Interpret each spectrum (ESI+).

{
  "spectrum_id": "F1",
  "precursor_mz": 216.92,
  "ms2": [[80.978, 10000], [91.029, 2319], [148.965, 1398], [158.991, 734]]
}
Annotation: Reads as inorganic or metal-containing ion. (p = 0.80). Retention 109 s.

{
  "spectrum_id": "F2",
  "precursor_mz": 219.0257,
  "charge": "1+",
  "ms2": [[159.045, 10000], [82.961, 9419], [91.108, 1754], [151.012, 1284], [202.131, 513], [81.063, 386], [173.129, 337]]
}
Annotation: Reads as inorganic or metal-containing ion. A better scan would help confirm this. (p = 0.77). Retention 110 s.

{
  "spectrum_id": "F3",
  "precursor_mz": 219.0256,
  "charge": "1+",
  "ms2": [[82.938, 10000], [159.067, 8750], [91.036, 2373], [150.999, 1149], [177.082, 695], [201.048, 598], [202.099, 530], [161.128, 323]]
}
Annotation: Reads as inorganic or metal-containing ion. A better scan would help confirm this. (p = 0.78). Retention 111 s.

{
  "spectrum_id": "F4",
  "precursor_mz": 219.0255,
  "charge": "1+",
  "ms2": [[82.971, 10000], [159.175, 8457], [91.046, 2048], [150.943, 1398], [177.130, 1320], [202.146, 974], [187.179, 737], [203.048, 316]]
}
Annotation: Reads as inorganic or metal-containing ion. A better scan would help confirm this. (p = 0.76). Retention 112 s.

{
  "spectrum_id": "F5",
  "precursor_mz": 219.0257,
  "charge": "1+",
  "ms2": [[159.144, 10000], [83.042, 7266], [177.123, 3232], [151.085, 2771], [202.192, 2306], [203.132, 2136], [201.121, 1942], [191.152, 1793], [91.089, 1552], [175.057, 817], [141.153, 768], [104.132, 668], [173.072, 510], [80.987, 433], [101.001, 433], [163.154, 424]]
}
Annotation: Reads as inorganic or metal-containing ion. A better scan would help confirm this. (p = 0.78). Retention 113 s.

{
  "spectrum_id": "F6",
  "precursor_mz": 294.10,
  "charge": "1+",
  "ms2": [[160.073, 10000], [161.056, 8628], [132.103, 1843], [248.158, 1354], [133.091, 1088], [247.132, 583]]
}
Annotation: Best ion formula, uncertain: C10H17N2O8+. The selected precursor is its M+1 isotope peak. (p = 0.50). Retention 118 s.

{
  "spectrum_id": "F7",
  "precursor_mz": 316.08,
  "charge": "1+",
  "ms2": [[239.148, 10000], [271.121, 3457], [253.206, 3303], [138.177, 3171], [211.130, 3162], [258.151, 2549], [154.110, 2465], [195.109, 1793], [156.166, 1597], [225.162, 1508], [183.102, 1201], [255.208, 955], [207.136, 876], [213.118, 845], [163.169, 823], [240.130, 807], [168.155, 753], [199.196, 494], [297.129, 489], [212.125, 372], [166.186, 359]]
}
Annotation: Best ion formula, uncertain: C10H16N2NaO8+. The selected precursor is its M+1 isotope peak. Retention 138 s.

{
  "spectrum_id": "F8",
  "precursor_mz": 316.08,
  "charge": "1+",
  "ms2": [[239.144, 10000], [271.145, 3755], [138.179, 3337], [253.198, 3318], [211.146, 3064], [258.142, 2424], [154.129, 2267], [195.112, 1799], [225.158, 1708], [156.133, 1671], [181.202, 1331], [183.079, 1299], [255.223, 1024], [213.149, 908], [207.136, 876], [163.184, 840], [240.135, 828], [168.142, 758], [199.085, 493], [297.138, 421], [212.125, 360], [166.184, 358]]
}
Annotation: Best ion formula, uncertain: C10H16N2NaO8+. The selected precursor is its M+1 isotope peak. Retention 139 s.

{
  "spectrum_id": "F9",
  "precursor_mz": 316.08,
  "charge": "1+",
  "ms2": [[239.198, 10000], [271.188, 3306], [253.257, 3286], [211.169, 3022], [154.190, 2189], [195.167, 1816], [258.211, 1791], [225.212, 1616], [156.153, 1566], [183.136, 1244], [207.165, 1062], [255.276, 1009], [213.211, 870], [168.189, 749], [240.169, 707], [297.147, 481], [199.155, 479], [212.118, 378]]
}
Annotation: Best ion formula, uncertain: C10H16N2NaO8+. The selected precursor is its M+1 isotope peak. Retention 140 s.

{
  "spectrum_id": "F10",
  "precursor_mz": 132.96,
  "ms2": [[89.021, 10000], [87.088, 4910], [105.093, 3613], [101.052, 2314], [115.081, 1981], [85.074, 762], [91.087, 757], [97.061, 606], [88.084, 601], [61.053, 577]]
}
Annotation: Reads as inorganic or metal-containing ion. A better scan would help confirm this. (p = 0.78). Retention 188 s.

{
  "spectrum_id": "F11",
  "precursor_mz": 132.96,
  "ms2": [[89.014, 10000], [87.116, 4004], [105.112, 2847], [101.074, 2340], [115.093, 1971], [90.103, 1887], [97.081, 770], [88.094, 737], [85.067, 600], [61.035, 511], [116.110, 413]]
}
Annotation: Reads as inorganic or metal-containing ion. A better scan would help confirm this. (p = 0.78). Retention 189 s.

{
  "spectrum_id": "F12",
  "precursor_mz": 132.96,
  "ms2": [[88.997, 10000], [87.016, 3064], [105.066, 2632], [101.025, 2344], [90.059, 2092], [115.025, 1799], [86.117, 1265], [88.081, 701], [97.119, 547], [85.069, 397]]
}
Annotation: Reads as inorganic or metal-containing ion. A better scan would help confirm this. (p = 0.78). Retention 191 s.

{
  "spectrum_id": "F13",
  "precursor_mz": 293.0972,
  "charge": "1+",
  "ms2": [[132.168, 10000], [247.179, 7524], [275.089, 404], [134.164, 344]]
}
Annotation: Reads as metal adduct ion. A better scan would help confirm this. (p = 0.79). Retention 197 s.

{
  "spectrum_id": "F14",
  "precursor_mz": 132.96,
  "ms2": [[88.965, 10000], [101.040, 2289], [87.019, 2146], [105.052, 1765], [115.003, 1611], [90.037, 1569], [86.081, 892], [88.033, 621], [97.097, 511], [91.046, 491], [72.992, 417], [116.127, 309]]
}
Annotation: Reads as inorganic or metal-containing ion. A better scan would help confirm this. (p = 0.78). Retention 198 s.

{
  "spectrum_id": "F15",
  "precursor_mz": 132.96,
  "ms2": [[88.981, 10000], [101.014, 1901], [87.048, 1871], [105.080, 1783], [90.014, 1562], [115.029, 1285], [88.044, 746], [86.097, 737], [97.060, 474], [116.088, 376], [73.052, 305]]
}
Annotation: Reads as inorganic or metal-containing ion. A better scan would help confirm this. (p = 0.78). Retention 200 s.

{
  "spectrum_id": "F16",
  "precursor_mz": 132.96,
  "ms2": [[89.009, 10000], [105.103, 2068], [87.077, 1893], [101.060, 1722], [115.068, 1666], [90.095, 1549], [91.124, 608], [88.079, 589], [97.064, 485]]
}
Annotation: Reads as inorganic or metal-containing ion. A better scan would help confirm this. (p = 0.78). Retention 200 s.

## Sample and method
Mass spectrometer: LTQ Orbitrap Velos (Thermo Scientific)
Run type: pooled QC
Study: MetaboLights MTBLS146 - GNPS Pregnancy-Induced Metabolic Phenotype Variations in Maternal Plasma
Tags: Homo sapiens
